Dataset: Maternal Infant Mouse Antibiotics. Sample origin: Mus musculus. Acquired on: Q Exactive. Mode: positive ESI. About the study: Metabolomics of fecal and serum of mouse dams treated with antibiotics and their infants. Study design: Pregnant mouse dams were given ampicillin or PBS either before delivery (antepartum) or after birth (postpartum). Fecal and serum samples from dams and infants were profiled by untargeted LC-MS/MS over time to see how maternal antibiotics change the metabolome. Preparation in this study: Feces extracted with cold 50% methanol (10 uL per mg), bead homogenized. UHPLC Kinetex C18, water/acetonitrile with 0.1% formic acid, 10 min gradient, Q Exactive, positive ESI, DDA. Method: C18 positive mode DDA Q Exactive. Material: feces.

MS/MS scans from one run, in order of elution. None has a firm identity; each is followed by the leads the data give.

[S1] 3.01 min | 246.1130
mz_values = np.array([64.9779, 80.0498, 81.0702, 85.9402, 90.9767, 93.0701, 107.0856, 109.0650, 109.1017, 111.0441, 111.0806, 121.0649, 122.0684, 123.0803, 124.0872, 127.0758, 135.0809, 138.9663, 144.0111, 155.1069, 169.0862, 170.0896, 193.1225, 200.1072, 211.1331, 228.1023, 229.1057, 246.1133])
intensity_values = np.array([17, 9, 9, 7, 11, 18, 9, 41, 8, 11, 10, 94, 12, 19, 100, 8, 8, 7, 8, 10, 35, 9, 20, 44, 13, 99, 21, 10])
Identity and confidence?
The ion is C14H16NO3+. Confidence 0.94.
Assigned peaks: 80.0498 = C5H6N+ (loss of C9H10O3) | 81.0702 = C6H9+ (loss of C8H7NO3) | 93.0701 = C7H9+ (loss of C7H7NO3) | 107.0856 = C8H11+ (loss of C6H5NO3) | 109.0650 = C7H9O+ (loss of C7H7NO2) | 109.1017 = C8H13+ (loss of C6H3NO3) | 111.0441 = C6H7O2+ (loss of C8H9NO) | 111.0806 = C7H11O+ (loss of C7H5NO2) | 121.0649 = C8H9O+ (loss of C6H7NO2) | 123.0803 = C8H11O+ (loss of C6H5NO2) | 127.0758 = C7H11O2+ (loss of C7H5NO) | 135.0809 = C9H11O+ (loss of C5H5NO2) | 169.0862 = C9H13O3+ (loss of C5H3N) | 200.1072 = C13H14NO+ (loss of CH2O2) | 228.1023 = C14H14NO2+ (loss of H2O) | 246.1133 = C14H16NO3+ (precursor)

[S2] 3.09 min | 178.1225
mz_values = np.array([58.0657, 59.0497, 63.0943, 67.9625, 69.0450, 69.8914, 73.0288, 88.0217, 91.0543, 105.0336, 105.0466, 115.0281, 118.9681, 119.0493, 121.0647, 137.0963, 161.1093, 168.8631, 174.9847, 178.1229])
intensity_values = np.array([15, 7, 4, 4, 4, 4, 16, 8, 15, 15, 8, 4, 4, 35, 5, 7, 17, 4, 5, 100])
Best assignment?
[M]+ of C11H16NO; best candidate, uncertain: trimethyl(phenacyl)azanium, C[N+](C)(C)CC(=O)c1ccccc1. Confidence 0.52.
Assigned peaks: 58.0657 = C3H8N+ (loss of C8H8O) | 59.0497 = C3H7O+ (loss of C8H9N) | 91.0543 = C7H7+ (loss of C4H9NO) | 105.0336 = C7H5O+ (loss of C4H11N) | 119.0493 = C8H7O+ (loss of C3H9N) | 121.0647 = C8H9O+ (loss of C3H7N) | 137.0963 = C9H13O+ (loss of C2H3N) | 178.1229 = C11H16NO+ (precursor)
Structure candidates for C11H16NO [M]+, most likely first: trimethyl(phenacyl)azanium, C[N+](C)(C)CC(=O)c1ccccc1, p=0.52 | other, p=0.48

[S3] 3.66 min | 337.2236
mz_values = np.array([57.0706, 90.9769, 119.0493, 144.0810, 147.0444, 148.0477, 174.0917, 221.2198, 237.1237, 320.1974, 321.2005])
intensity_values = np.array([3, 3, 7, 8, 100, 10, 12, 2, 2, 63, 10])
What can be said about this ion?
Precursor loses NH3 to 320.1974. Fragments with one fitting formula: 144.0810 C10H10N+. Formula: undetermined. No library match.

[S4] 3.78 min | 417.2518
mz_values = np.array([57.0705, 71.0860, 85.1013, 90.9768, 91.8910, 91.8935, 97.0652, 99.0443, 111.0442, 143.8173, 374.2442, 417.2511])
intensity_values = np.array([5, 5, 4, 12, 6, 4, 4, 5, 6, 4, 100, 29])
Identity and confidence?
Best ion formula, uncertain: C22H38KN2O3+. Another ion of the same compound would help confirm this.

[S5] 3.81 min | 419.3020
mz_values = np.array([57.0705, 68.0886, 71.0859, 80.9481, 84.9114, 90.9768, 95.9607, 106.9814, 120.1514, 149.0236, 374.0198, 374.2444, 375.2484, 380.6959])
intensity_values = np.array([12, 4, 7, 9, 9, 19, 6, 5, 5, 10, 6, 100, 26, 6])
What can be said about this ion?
Precursor loses C2H7N to 374.2444. Fragments with one fitting formula: 71.0859 C5H11+, 57.0705 C4H9+. Candidate ion formulas, none certain: C23H39N4O3+ 0.16. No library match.

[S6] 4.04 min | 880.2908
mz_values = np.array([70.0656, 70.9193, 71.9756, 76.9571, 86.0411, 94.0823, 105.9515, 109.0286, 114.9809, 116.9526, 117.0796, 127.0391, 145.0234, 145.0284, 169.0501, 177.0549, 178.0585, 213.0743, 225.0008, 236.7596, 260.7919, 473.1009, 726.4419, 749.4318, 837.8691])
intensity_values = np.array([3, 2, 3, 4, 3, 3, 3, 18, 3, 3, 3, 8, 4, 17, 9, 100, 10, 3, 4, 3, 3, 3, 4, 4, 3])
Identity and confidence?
Tentatively COc1cc(C=CC(=O)OCC2OC(COC(C)=O)(OC3OC(COC(C)=O)C(O)C(OC(C)=O)C3OC(C)=O)C(OC(=O)C=Cc3ccc(O)c(OC)c3)C2O)ccc1O or a related isomer (C40H46O21, [M+NH4]+). A better scan would help confirm this. Confidence 0.51.
Assigned peaks: 109.0286 = C6H5O2+ | 127.0391 = C6H7O3+ | 145.0284 = C9H5O2+ | 169.0501 = C8H9O4+ | 177.0549 = C10H9O3+
Structure candidates for C40H46O21 [M+NH4]+, most likely first: COc1cc(C=CC(=O)OCC2OC(COC(C)=O)(OC3OC(COC(C)=O)C(OC(C)=O)C(O)C3OC(C)=O)C(OC(=O)C=Cc3ccc(O)c(OC)c3)C2O)ccc1O, p=0.30 | COc1cc(C=CC(=O)OCC2OC(COC(C)=O)(OC3OC(COC(C)=O)C(O)C(OC(C)=O)C3OC(C)=O)C(OC(=O)C=Cc3ccc(O)c(OC)c3)C2O)ccc1O, p=0.15 | COc1cc(C=CC(=O)OCC2OC(COC(C)=O)(OC3OC(COC(C)=O)C(OC(C)=O)C(OC(C)=O)C3O)C(OC(=O)C=Cc3ccc(O)c(OC)c3)C2O)ccc1O, p=0.08 | other, p=0.47

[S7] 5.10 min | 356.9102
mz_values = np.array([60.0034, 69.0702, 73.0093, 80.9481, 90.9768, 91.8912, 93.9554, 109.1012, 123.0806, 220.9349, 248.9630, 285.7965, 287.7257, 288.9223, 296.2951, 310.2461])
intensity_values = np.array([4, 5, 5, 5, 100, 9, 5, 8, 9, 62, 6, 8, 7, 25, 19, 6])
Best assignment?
Fragments with one fitting formula: 123.0806 C8H11O+, 109.1012 C8H13+. Formula: undetermined. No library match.

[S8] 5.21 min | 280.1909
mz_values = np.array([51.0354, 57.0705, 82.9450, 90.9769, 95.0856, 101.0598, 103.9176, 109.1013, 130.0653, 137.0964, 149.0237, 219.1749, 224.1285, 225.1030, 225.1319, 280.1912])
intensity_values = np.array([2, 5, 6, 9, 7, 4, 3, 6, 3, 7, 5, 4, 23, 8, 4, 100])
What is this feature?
Best ion formula, uncertain: C16H26NO3+. Confidence 0.71.
Assigned peaks: 57.0705 = C4H9+ | 95.0856 = C7H11+ (loss of C9H15NO3) | 101.0598 = C5H9O2+ (loss of C11H17NO) | 109.1013 = C8H13+ (loss of C8H13NO3) | 130.0653 = C9H8N+ (loss of C7H18O3) | 137.0964 = C9H13O+ (loss of C7H13NO2) | 149.0237 = C8H5O3+ (loss of C8H21N) | 219.1749 = C15H23O+ (loss of CH3NO2) | 224.1285 = C12H18NO3+ (loss of C4H8) | 280.1912 = C16H26NO3+ (precursor)

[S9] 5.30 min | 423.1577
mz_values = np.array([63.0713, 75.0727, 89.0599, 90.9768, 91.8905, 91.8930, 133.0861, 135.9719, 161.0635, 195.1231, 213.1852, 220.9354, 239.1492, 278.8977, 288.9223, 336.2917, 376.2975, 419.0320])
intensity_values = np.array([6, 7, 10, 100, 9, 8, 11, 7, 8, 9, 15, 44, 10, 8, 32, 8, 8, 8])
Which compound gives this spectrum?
Best ion formula, uncertain: C23H28KO5+. Another ion of the same compound would help confirm this. Much of the strong signal is not assigned to this ion.

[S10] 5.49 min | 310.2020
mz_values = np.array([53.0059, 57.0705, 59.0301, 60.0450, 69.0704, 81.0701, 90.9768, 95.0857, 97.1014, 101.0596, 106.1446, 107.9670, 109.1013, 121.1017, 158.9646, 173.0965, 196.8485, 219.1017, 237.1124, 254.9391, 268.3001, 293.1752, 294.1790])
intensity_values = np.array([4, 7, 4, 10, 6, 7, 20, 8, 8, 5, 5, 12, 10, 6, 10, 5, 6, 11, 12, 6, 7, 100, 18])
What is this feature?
Likely formula C17H27NO4 ([M+H]+, ion C17H28NO4+). Confidence 0.83.
Assigned peaks: 57.0705 = C4H9+ | 60.0450 = C2H6NO+ | 69.0704 = C5H9+ | 81.0701 = C6H9+ | 95.0857 = C7H11+ | 97.1014 = C7H13+ | 101.0596 = C5H9O2+ | 109.1013 = C8H13+ | 121.1017 = C9H13+ (loss of C8H15NO4) | 237.1124 = C13H17O4+ (loss of C4H11N) | 293.1752 = C17H25O4+ (loss of NH3)

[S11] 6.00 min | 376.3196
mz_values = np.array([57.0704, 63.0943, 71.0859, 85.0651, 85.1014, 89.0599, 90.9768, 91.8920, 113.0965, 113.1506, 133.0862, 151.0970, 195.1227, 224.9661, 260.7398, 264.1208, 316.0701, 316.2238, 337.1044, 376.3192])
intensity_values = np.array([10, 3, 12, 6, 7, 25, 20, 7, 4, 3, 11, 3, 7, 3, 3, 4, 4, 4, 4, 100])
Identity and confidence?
Fragments with one fitting formula: 151.0970 C6H15O4+, 133.0862 C6H13O3+, 113.0965 C7H13O+, 89.0599 C4H9O2+, 85.1014 C6H13+, 85.0651 C5H9O+, 71.0859 C5H11+, 57.0704 C4H9+. Often a marker: 133.0862 (polyethylene glycol unit), 89.0599 (polyethylene glycol unit); isomers are possible. Formula: undetermined. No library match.

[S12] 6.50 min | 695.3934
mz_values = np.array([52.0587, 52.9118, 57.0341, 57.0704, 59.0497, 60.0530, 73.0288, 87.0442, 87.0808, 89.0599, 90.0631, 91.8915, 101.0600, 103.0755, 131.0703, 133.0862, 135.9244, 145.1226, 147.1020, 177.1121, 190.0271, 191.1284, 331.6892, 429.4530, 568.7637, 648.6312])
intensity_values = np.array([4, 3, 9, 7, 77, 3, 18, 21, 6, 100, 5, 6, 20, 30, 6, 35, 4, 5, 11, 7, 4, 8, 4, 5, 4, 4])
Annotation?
[M+K]+ of C39H60O8; best candidate, uncertain: CC(C)(C)c1cc(CCC(=O)OCC(CO)(CO)COC(=O)CCc2cc(C(C)(C)C)c(O)c(C(C)(C)C)c2)cc(C(C)(C)C)c1O. Another ion of the same compound would help confirm this. Confidence 0.64.
Assigned peaks: 57.0341 = C3H5O+ | 57.0704 = C4H9+ | 59.0497 = C3H7O+ | 73.0288 = C3H5O2+ | 87.0442 = C4H7O2+ | 87.0808 = C5H11O+ | 101.0600 = C5H9O2+ | 103.0755 = C5H11O2+ | 131.0703 = C6H11O3+ | 145.1226 = C8H17O2+ | 147.1020 = C7H15O3+ | 191.1284 = C9H19O4+

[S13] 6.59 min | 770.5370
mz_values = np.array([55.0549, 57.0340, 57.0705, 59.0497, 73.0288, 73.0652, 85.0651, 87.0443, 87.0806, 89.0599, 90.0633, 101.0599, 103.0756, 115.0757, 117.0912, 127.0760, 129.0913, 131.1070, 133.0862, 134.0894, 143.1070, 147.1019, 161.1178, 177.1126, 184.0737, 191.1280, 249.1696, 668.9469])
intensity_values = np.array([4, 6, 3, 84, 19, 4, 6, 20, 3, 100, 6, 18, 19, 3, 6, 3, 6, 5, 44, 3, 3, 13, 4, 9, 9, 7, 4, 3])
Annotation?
Fragments with one fitting formula: 147.1019 C7H15O3+, 133.0862 C6H13O3+, 129.0913 C7H13O2+, 117.0912 C6H13O2+, 103.0756 C5H11O2+, 101.0599 C5H9O2+, 89.0599 C4H9O2+, 87.0443 C4H7O2+, 85.0651 C5H9O+, 73.0288 C3H5O2+, 59.0497 C3H7O+, 57.0340 C3H5O+. Often a marker: 133.0862 (polyethylene glycol unit), 89.0599 (polyethylene glycol unit); isomers are possible. Formula: undetermined. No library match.

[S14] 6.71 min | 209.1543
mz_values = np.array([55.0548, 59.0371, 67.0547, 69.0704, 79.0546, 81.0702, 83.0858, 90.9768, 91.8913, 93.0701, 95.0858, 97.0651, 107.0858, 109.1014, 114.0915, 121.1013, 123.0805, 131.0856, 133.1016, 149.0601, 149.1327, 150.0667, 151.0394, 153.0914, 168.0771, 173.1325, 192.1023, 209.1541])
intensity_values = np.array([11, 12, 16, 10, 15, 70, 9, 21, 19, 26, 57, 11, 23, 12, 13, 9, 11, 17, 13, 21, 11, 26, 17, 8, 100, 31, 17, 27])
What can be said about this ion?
The ion is C13H21O2+. Confidence 1.00.
Assigned peaks: 55.0548 = C4H7+ (loss of C9H14O2) | 67.0547 = C5H7+ (loss of C8H14O2) | 69.0704 = C5H9+ (loss of C8H12O2) | 79.0546 = C6H7+ (loss of C7H14O2) | 81.0702 = C6H9+ (loss of C7H12O2) | 83.0858 = C6H11+ (loss of C7H10O2) | 93.0701 = C7H9+ (loss of C6H12O2) | 95.0858 = C7H11+ (loss of C6H10O2) | 97.0651 = C6H9O+ (loss of C7H12O) | 107.0858 = C8H11+ (loss of C5H10O2) | 109.1014 = C8H13+ (loss of C5H8O2) | 121.1013 = C9H13+ (loss of C4H8O2) | 123.0805 = C8H11O+ (loss of C5H10O) | 131.0856 = C10H11+ (loss of C3H10O2) | 133.1016 = C10H13+ (loss of C3H8O2) | 149.1327 = C11H17+ (loss of C2H4O2) | 153.0914 = C9H13O2+ (loss of C4H8) | 173.1325 = C13H17+ (loss of 2 H2O) | 209.1541 = C13H21O2+ (precursor)

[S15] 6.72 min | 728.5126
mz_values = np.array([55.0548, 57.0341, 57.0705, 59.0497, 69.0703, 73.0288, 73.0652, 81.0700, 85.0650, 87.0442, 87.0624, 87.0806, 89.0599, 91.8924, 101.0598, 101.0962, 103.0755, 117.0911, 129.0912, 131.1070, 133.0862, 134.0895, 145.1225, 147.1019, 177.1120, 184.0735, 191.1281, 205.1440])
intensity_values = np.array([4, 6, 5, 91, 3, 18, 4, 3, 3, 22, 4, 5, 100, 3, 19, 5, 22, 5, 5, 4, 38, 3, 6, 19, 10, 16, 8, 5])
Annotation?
Fragments with one fitting formula: 147.1019 C7H15O3+, 145.1225 C8H17O2+, 133.0862 C6H13O3+, 129.0912 C7H13O2+, 117.0911 C6H13O2+, 103.0755 C5H11O2+, 101.0598 C5H9O2+, 89.0599 C4H9O2+, 87.0806 C5H11O+, 87.0442 C4H7O2+, 73.0288 C3H5O2+, 59.0497 C3H7O+, 57.0705 C4H9+, 57.0341 C3H5O+. Often a marker: 133.0862 (polyethylene glycol unit), 89.0599 (polyethylene glycol unit); isomers are possible. Formula: undetermined. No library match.

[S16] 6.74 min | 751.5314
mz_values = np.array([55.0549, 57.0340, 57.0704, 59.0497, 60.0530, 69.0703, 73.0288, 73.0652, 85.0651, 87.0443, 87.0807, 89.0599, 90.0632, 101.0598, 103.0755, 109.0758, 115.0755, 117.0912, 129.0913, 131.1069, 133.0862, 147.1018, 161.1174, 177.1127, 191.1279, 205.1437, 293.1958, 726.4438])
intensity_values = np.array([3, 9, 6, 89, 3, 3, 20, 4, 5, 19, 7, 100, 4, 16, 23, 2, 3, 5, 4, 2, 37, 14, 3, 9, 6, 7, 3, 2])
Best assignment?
Fragments with one fitting formula: 147.1018 C7H15O3+, 133.0862 C6H13O3+, 103.0755 C5H11O2+, 101.0598 C5H9O2+, 89.0599 C4H9O2+, 87.0807 C5H11O+, 87.0443 C4H7O2+, 85.0651 C5H9O+, 73.0288 C3H5O2+, 59.0497 C3H7O+, 57.0704 C4H9+, 57.0340 C3H5O+. Often a marker: 133.0862 (polyethylene glycol unit), 89.0599 (polyethylene glycol unit); isomers are possible. Formula: undetermined. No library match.

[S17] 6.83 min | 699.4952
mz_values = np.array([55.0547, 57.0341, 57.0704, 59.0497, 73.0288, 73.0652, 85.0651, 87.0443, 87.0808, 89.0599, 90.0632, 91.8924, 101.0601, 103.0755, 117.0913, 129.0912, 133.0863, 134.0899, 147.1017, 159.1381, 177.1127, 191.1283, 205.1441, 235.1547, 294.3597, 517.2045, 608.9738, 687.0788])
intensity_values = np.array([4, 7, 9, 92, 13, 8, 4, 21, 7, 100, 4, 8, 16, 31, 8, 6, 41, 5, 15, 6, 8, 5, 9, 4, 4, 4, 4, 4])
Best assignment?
Best ion formula, uncertain: C39H72O8P+. The call may need more than this one scan. Confidence 0.54.
Assigned peaks: 55.0547 = C4H7+ | 57.0341 = C3H5O+ | 57.0704 = C4H9+ | 59.0497 = C3H7O+ | 73.0288 = C3H5O2+ | 73.0652 = C4H9O+ | 85.0651 = C5H9O+ | 87.0443 = C4H7O2+ | 87.0808 = C5H11O+ | 101.0601 = C5H9O2+ | 103.0755 = C5H11O2+ | 117.0913 = C6H13O2+ | 129.0912 = C7H13O2+ | 147.1017 = C7H15O3+ | 159.1381 = C9H19O2+ | 191.1283 = C9H19O4+ | 205.1441 = C10H21O4+ | 235.1547 = C11H23O5+
Structure candidates for C39H71O8P [M+H]+, most likely first: CCC=CCC=CCC=CCCCCCCCC(=O)OC(COC(=O)CCCCCCCCCCCCCCC)COP(=O)(O)OCC, p=0.30 | other, p=0.70

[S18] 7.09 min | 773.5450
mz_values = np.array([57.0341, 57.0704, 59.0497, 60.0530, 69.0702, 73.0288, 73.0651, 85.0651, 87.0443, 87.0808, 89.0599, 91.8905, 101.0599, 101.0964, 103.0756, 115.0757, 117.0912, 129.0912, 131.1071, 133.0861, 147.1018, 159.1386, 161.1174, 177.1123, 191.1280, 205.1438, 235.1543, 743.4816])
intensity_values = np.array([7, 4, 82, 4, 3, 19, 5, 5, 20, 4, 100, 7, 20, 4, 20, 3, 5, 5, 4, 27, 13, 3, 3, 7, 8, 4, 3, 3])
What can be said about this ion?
Fragments with one fitting formula: 147.1018 C7H15O3+, 133.0861 C6H13O3+, 129.0912 C7H13O2+, 117.0912 C6H13O2+, 103.0756 C5H11O2+, 101.0599 C5H9O2+, 89.0599 C4H9O2+, 87.0443 C4H7O2+, 85.0651 C5H9O+, 73.0651 C4H9O+, 73.0288 C3H5O2+, 59.0497 C3H7O+, 57.0341 C3H5O+. Often a marker: 133.0861 (polyethylene glycol unit), 89.0599 (polyethylene glycol unit); isomers are possible. Formula: undetermined. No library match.

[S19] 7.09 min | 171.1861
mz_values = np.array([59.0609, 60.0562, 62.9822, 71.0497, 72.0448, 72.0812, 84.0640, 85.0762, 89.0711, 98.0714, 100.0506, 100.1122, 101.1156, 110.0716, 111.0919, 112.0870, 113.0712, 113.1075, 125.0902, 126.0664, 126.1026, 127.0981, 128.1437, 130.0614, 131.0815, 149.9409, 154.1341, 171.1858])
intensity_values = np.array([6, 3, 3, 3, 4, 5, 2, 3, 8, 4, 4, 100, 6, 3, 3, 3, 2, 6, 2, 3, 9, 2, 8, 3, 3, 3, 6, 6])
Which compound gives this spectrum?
Likely formula C10H22N2 ([M+H]+, ion C10H23N2+). Confidence 0.86.
Assigned peaks: 59.0609 = C2H7N2+ (loss of C8H16) | 72.0812 = C4H10N+ (loss of C6H13N) | 100.1122 = C6H14N+ (loss of C4H9N) | 113.1075 = C6H13N2+ (loss of C4H10) | 128.1437 = C8H18N+ (loss of C2H5N) | 171.1858 = C10H23N2+ (precursor)
